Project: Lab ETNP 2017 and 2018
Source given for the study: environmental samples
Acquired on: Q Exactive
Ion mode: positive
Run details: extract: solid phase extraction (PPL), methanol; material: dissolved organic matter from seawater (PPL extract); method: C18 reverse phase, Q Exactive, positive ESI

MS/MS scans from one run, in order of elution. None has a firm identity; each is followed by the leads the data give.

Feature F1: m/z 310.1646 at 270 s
121.0647 10 C8H9O+
132.0807 15 C9H10N+
157.1015 10 C12H13+
178.0861 37 C10H12NO2+
190.0849 12
192.1015 23 C11H14NO2+
204.1004 16
206.0811 14 C11H12NO3+
218.0802 14
220.0966 11 C12H14NO3+ (C4H10O2 lost)
229.1226 13 C15H17O2+ (CH7NO3 lost)
232.0966 23 C13H14NO3+ (C3H10O2 lost)
238.1075 100 C12H16NO4+ (C4H8O lost)
246.1128 23 C14H16NO3+ (C2H8O2 lost)
247.1326 17 C15H19O3+ (CH5NO2 lost)
248.1288 15 C14H18NO3+ (C2H6O2 lost)
250.1066 24 C13H16NO4+ (C3H8O lost)
260.0920 16
264.1238 27 C14H18NO4+ (C2H6O lost)
275.1278 18 C16H19O4+ (H2O + NH3 lost)
278.1026 35
278.1394 10 C15H20NO4+ (CH4O lost)
292.1179 64
292.1544 33 C16H22NO4+ (H2O lost)
292.1902 10
293.1022 15
293.1392 34 C16H21O5+ (NH3 lost)
310.1644 73 precursor
Assignment: Best ion formula, uncertain: C16H24NO5+. (p = 0.67)

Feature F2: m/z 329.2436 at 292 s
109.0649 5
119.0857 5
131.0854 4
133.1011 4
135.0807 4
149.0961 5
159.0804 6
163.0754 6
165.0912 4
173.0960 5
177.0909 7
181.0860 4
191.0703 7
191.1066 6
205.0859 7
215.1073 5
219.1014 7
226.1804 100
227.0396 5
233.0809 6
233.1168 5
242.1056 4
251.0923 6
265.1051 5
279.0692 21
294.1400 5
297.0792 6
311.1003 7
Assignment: Formula candidates: C17H33N2O4+, score 0.14.

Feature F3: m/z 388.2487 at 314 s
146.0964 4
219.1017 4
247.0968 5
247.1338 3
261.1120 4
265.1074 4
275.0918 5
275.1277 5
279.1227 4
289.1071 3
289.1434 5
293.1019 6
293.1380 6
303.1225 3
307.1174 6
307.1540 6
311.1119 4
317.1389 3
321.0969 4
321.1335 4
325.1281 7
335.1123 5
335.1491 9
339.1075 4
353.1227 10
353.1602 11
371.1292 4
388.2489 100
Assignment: Low-mass fragments fit 146.0964 C10H12N+.

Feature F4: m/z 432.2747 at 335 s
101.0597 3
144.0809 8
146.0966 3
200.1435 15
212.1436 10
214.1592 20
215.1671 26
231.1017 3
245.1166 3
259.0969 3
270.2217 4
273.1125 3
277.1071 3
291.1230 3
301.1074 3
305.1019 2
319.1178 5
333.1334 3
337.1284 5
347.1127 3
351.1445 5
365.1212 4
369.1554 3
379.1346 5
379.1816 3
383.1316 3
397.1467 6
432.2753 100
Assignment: Neutral losses: C6H10O5 to 270.2217. Low-mass fragments fit 146.0966 C10H12N+, 144.0809 C10H10N+, 101.0597 C5H9O2+. Formula candidates: C25H38NO5+, score 0.34.

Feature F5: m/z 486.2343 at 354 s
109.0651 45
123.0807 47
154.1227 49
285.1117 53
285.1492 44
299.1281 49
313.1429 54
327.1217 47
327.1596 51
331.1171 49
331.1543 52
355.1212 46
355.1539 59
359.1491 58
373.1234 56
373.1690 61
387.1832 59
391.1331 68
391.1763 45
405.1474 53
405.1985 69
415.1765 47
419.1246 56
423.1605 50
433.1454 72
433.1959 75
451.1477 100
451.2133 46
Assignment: Best ion formula, uncertain: C23H36NO10+.

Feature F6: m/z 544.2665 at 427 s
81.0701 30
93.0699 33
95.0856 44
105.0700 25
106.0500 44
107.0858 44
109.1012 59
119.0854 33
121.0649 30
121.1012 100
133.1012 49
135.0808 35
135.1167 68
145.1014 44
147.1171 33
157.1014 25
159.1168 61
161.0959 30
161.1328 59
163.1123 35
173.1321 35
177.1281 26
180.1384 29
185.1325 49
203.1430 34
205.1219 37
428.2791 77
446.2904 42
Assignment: Neutral losses: H3PO4 to 446.2904. Formula candidates: C26H43NO9P+, score 0.51. If right, neutral C26H42NO9P, [M+H]+. If C26H43NO9P+: fragment formulas: 446.2904 C26H40NO5+, 205.1219 C13H17O2+, 203.1430 C14H19O+, 185.1325 C14H17+, 180.1384 C11H18NO+, 177.1281 C12H17O+, 173.1321 C13H17+, 163.1123 C11H15O+, 161.1328 C12H17+, 161.0959 C11H13O+, 159.1168 C12H15+, 157.1014 C12H13+, 147.1171 C11H15+, 145.1014 C11H13+, 135.1167 C10H15+, 135.0808 C9H11O+, 133.1012 C10H13+, 121.1012 C9H13+, 121.0649 C8H9O+, 119.0854 C9H11+, 109.1012 C8H13+, 107.0858 C8H11+, 106.0500 C3H8NO3+, 105.0700 C8H9+, 95.0856 C7H11+, 93.0699 C7H9+, 81.0701 C6H9+.

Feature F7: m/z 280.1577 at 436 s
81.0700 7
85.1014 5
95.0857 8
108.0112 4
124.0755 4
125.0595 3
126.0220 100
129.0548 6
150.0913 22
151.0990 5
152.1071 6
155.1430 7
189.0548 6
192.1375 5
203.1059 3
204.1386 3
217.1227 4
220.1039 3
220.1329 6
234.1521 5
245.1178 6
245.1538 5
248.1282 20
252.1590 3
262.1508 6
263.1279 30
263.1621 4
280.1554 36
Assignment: Low-mass fragments fit 155.1430 C10H19O+, 95.0857 C7H11+, 81.0700 C6H9+.

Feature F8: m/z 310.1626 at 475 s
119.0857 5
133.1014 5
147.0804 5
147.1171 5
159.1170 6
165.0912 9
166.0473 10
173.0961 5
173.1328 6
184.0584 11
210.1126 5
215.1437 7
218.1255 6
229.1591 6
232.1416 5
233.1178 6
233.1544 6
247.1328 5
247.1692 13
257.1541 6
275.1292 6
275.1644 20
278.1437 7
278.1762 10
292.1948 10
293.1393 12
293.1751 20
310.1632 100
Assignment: Composition C14H25NNaO5+; not identified further. This ion alone may not settle the call.

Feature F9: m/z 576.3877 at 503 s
83.0494 3 C5H7O+
85.0652 3 C5H9O+
93.0699 4 C7H9+
95.0492 3 C6H7O+
95.0853 4 C7H11+
99.0446 3 C5H7O2+
105.0699 3 C8H9+
109.0650 5 C7H9O+
119.0855 3 C9H11+
121.1016 3 C9H13+
123.0802 5 C8H11O+
130.0031 2
131.0856 4 C10H11+
135.0806 3 C9H11O+
137.8550 2
147.1179 3
151.0746 2 C9H11O2+
171.1171 3 C13H15+
173.0960 4 C12H13O+
183.8446 3
187.1117 4 C13H15O+
225.1282 4 C16H17O+
293.1731 20 C15H26NaO4+
347.8736 3
502.3511 44
576.3878 100 precursor
Assignment: Likely formula C31H55NO7 ([M+Na]+, ion C31H55NNaO7+). (p = 0.83)

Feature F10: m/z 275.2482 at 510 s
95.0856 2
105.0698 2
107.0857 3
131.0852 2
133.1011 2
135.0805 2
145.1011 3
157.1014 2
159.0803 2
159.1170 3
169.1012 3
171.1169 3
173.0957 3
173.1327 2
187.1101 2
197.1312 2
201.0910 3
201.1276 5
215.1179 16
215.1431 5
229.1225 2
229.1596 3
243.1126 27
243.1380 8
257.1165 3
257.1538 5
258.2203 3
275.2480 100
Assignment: Low-mass fragments fit 173.1327 C13H17+, 159.1170 C12H15+, 145.1011 C11H13+, 133.1011 C10H13+, 131.0852 C10H11+, 107.0857 C8H11+, 105.0698 C8H9+, 95.0856 C7H11+.

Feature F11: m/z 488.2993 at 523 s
81.0701 4
93.0699 3
95.0491 3
97.0649 3
105.0699 3
107.0855 7 C8H11+
109.0647 3
109.1012 3
119.0857 6 C9H11+
121.0644 3
131.0854 3
133.1009 6 C10H13+
135.0804 3
135.1167 3
137.0961 3
145.1009 3
157.1011 4
162.0766 3
163.0754 3
175.1126 3
177.0901 3
179.1065 3
184.0727 4
221.1173 3
226.2168 100 C14H28NO+
263.1239 14
453.2204 7
488.2964 83 precursor
Assignment: Likely formula C26H43NO6 ([M+Na]+, ion C26H43NNaO6+). This ion alone may not settle the call. (p = 0.77)

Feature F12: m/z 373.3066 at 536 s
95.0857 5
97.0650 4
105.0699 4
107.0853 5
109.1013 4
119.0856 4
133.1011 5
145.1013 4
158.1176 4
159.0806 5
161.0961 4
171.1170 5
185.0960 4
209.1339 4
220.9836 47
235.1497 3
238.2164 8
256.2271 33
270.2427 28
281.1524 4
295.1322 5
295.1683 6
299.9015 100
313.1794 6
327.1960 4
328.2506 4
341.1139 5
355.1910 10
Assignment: Best ion formula, uncertain: C20H41N2O4+. This scan alone may not settle the call. Much of the strong signal is not assigned to this ion.

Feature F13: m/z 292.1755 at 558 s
81.0700 28 C6H9+
85.0649 13 C5H9O+
95.0855 75 C7H11+
107.0855 13 C8H11+
109.1014 7 C8H13+
110.1045 7
119.0854 7 C9H11+
123.0806 62 C8H11O+
134.1047 7
143.0852 8 C11H11+
155.1067 100 C9H15O2+
171.1171 7
172.1211 14
174.1361 7
199.1475 28
215.1081 7
215.1277 27 C11H19O4+ (C2H7NO2 lost)
216.1454 7
232.1409 14
234.1568 8
242.1261 7
257.1536 16
257.1899 23
260.1331 16
260.1652 13
274.1532 8
274.1869 18
275.1644 15
Assignment: Best ion formula, uncertain: C13H26NO6+. (p = 0.81)

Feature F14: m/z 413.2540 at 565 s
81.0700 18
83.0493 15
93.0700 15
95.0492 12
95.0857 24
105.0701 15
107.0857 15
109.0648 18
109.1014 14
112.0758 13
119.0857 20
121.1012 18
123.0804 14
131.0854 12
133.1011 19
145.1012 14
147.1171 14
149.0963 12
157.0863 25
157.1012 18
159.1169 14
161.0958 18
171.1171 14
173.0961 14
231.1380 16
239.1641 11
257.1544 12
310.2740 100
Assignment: Low-mass fragments fit 171.1171 C13H15+, 159.1169 C12H15+, 157.1012 C12H13+, 157.0863 C8H13O3+, 149.0963 C10H13O+, 147.1171 C11H15+, 145.1012 C11H13+, 133.1011 C10H13+, 131.0854 C10H11+, 123.0804 C8H11O+, 121.1012 C9H13+, 119.0857 C9H11+, 112.0758 C6H10NO+, 109.1014 C8H13+, 109.0648 C7H9O+, 107.0857 C8H11+, 105.0701 C8H9+, 95.0857 C7H11+, 95.0492 C6H7O+, 93.0700 C7H9+, 83.0493 C5H7O+, 81.0700 C6H9+.

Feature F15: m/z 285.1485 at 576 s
81.0702 17 C6H9+
83.0492 19 C5H7O+
95.0856 20 C7H11+
105.0700 10 C8H9+
109.1013 14 C8H13+
119.0857 12 C9H11+
121.1013 8 C9H13+
133.1010 15 C10H13+
145.1013 9 C11H13+
147.1165 10 C11H15+
149.0964 9 C10H13O+
157.1015 9 C12H13+
161.0963 10 C11H13O+
169.1015 9 C13H13+
171.1172 11 C13H15+
183.1174 11 C14H15+
185.1328 8 C14H17+
197.1330 11 C15H17+ (C3H4O3 lost)
211.1123 12 C15H15O+ (C3H6O2 lost)
211.1489 10 C16H19+ (C2H2O3 lost)
225.1294 17
225.1640 10
229.0862 46 C14H13O3+ (C4H8 lost)
239.1435 8 C17H19O+ (CH2O2 lost)
240.2323 100
257.1535 11 C17H21O2+ (CO lost)
267.1382 14 C18H19O2+ (H2O lost)
285.1485 35 precursor
Assignment: Composition C18H21O3+; not identified further. (p = 0.99)

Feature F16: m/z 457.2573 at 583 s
81.0701 9 C6H9+
83.0857 3
85.1014 5 C6H13+
93.0700 5 C7H9+
95.0857 13 C7H11+
97.0648 3
97.1013 6 C7H13+
105.0701 3
107.0857 4 C8H11+
109.0647 4
109.1013 10 C8H13+
111.1168 3
119.0857 3
121.1013 4 C9H13+
123.1171 4 C9H15+
133.1013 4 C10H13+
145.1012 3
157.1015 4
159.1171 3
171.1172 3
211.2061 4
229.2161 5 C14H29O2+
263.1650 3
285.2424 100 C17H33O3+
324.2916 3
355.2282 3
439.3265 5
457.2624 4
Assignment: Probably LPG 14:0, C20H41O9P, as [M+H]+. (p = 0.84)

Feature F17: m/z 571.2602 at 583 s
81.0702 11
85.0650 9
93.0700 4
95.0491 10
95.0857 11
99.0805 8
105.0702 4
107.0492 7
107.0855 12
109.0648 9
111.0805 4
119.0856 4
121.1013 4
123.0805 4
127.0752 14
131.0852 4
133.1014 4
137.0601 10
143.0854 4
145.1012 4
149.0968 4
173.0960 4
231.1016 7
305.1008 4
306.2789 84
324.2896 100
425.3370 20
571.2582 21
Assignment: Low-mass fragments fit 137.0601 C8H9O2+, 127.0752 C7H11O2+, 109.0648 C7H9O+, 107.0855 C8H11+, 107.0492 C7H7O+, 99.0805 C6H11O+, 95.0857 C7H11+, 95.0491 C6H7O+, 85.0650 C5H9O+, 81.0702 C6H9+.

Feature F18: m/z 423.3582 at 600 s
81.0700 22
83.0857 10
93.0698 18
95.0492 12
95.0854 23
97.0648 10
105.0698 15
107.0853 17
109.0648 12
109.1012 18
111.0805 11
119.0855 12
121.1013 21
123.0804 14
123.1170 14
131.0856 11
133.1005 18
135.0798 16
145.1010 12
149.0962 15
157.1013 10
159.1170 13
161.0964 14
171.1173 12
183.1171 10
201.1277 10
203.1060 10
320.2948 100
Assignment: Formula candidates: C25H47N2O3+, score 0.80. If right, neutral C25H46N2O3, [M+H]+. If C25H47N2O3+: fragment formulas: 320.2948 C21H38NO+, 203.1060 C13H15O2+, 201.1277 C14H17O+, 183.1171 C14H15+, 171.1173 C13H15+, 161.0964 C11H13O+, 159.1170 C12H15+, 157.1013 C12H13+, 149.0962 C10H13O+, 145.1010 C11H13+, 135.0798 C9H11O+, 133.1005 C10H13+, 131.0856 C10H11+, 123.1170 C9H15+, 123.0804 C8H11O+, 121.1013 C9H13+, 119.0855 C9H11+, 111.0805 C7H11O+, 109.1012 C8H13+, 109.0648 C7H9O+, 107.0853 C8H11+, 105.0698 C8H9+, 97.0648 C6H9O+, 95.0854 C7H11+, 95.0492 C6H7O+, 93.0698 C7H9+, 83.0857 C6H11+, 81.0700 C6H9+.

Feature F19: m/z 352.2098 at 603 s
81.0700 6 C6H9+
95.0493 2 C6H7O+
95.0855 7 C7H11+
105.0695 3 C8H9+
107.0856 6 C8H11+
109.1012 4 C8H13+
111.0441 16 C6H7O2+
119.0856 6 C9H11+
121.1012 4 C9H13+
123.1169 3 C9H15+
145.1010 4 C11H13+
153.0909 6 C9H13O2+
171.1168 3 C13H15+
173.1331 3 C13H17+
207.1743 13 C14H23O+
243.1381 4 C16H19O2+
257.1528 5 C17H21O2+ (H10NNaO3 lost)
275.1643 4 C17H23O3+ (H8NNaO2 lost)
275.1991 2 C16H28NaO2+ (CH3NO3 lost)
289.2155 2
299.2011 4
303.1580 5
317.2108 10
320.1899 4
334.2389 5
335.1841 5 C17H28NaO5+ (NH3 lost)
335.2217 14
352.2098 100 precursor
Assignment: Likely formula C17H31NO5 ([M+Na]+, ion C17H31NNaO5+). This ion alone may not settle the call. (p = 0.74)
